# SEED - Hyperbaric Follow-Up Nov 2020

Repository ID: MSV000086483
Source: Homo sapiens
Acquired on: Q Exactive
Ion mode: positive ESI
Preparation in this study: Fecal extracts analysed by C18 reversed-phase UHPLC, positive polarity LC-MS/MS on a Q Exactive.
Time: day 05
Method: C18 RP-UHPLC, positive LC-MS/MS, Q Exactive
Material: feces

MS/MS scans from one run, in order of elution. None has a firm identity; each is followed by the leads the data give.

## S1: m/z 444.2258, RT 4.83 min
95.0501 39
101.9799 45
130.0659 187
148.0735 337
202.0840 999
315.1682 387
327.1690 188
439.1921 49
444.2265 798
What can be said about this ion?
Tentative composition C25H31N3NaO3+. Class: Indoles and derivatives. Estimated probability 0.89.
Peak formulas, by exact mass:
  130.0659 C9H8N+
  148.0735 C7H11NNaO+
  202.0840 C10H13NNaO2+
  315.1682 C16H24N2NaO3+
  327.1690 C17H24N2NaO3+
  444.2265 precursor

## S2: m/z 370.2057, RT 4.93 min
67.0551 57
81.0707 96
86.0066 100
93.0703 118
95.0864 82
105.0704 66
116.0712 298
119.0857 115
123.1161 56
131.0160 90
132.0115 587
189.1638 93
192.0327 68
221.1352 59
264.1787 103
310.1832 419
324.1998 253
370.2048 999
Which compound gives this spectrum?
Likely formula C19H31NO4S ([M+H]+, ion C19H32NO4S+). Class: Carboxylic acids and derivatives. Estimated probability 0.85.
Peak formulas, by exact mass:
  67.0551 C5H7+
  81.0707 C6H9+
  86.0066 C3H4NS+
  93.0703 C7H9+
  95.0864 C7H11+
  105.0704 C8H9+
  116.0712 C5H10NO2+
  119.0857 C9H11+
  131.0160 C5H7O2S+
  132.0115 C4H6NO2S+
  189.1638 C14H21+
  192.0327 C6H10NO4S+
  264.1787 C16H26NS+
  324.1998 C18H30NO2S+ (loss of CH2O2)
  370.2048 precursor

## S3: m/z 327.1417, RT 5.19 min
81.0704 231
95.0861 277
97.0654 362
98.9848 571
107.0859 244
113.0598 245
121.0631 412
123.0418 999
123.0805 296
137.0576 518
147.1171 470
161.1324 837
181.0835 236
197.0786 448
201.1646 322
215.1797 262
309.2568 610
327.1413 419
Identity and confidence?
Tentative composition C14H24NaO7+. This spectrum alone may not be enough to confirm it. Estimated probability 0.72.
Peak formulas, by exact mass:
  81.0704 C6H9+
  95.0861 C7H11+
  97.0654 C6H9O+
  107.0859 C8H11+
  113.0598 C6H9O2+
  121.0631 C6H10NaO+
  123.0418 C5H8NaO2+
  123.0805 C8H11O+
  137.0576 C6H10NaO2+
  147.1171 C11H15+
  161.1324 C12H17+
  181.0835 C8H14NaO3+
  197.0786 C8H14NaO4+
  327.1413 precursor

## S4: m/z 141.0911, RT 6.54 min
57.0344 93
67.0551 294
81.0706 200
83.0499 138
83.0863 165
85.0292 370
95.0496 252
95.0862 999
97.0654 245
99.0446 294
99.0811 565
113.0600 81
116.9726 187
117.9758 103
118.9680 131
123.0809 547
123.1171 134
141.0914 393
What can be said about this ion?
Likely formula C8H12O2 ([M+H]+, ion C8H13O2+). Estimated probability 0.86.
Peak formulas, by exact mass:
  57.0344 C3H5O+ (loss of C5H8O)
  67.0551 C5H7+ (loss of C3H6O2)
  81.0706 C6H9+ (loss of C2H4O2)
  83.0499 C5H7O+ (loss of C3H6O)
  83.0863 C6H11+ (loss of C2H2O2)
  85.0292 C4H5O2+ (loss of C4H8)
  95.0496 C6H7O+ (loss of C2H6O)
  95.0862 C7H11+ (loss of CH2O2)
  97.0654 C6H9O+ (loss of C2H4O)
  99.0446 C5H7O2+ (loss of C3H6)
  99.0811 C6H11O+ (loss of C2H2O)
  113.0600 C6H9O2+ (loss of C2H4)
  123.0809 C8H11O+ (loss of H2O)
  141.0914 precursor

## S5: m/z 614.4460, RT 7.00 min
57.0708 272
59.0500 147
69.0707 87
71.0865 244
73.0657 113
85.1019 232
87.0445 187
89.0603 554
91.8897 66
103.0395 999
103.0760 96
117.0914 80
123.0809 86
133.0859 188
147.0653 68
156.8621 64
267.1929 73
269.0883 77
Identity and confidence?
[M+NH4]+ of C30H60O11; probably CCCCCCCCCCCCOCCOCCOCCOCCOCCOCCOCCOCCOCC(=O)O or a near isomer. Class: Carboxylic acids and derivatives. Estimated probability 0.72.
Peak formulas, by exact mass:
  57.0708 C4H9+
  59.0500 C3H7O+
  69.0707 C5H9+
  71.0865 C5H11+
  73.0657 C4H9O+
  85.1019 C6H13+
  87.0445 C4H7O2+
  89.0603 C4H9O2+
  103.0395 C4H7O3+
  103.0760 C5H11O2+
  117.0914 C6H13O2+
  123.0809 C8H11O+
  133.0859 C6H13O3+
  147.0653 C6H11O4+
  269.0883 C9H17O9+
Candidates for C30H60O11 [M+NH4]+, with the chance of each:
  0.72 CCCCCCCCCCCCOCCOCCOCCOCCOCCOCCOCCOCCOCC(=O)O
  0.28 other

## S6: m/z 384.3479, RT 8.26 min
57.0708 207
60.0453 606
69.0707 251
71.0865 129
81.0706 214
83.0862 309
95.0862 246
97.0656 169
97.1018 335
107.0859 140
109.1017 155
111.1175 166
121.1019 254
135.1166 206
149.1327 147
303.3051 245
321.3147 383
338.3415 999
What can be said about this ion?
Likely formula C23H45NO3 ([M+H]+, ion C23H46NO3+). Estimated probability 0.91.
Peak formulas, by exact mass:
  57.0708 C4H9+
  60.0453 C2H6NO+
  69.0707 C5H9+
  71.0865 C5H11+
  81.0706 C6H9+
  83.0862 C6H11+
  95.0862 C7H11+
  97.0656 C6H9O+
  97.1018 C7H13+
  107.0859 C8H11+
  109.1017 C8H13+
  111.1175 C8H15+
  121.1019 C9H13+
  135.1166 C10H15+
  149.1327 C11H17+
  303.3051 C22H39+ (loss of CH7NO3)
Candidates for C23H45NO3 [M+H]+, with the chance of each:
  0.24 23-amino-23-oxotricosanoic acid, NC(=O)CCCCCCCCCCCCCCCCCCCCCC(=O)O
  0.76 other
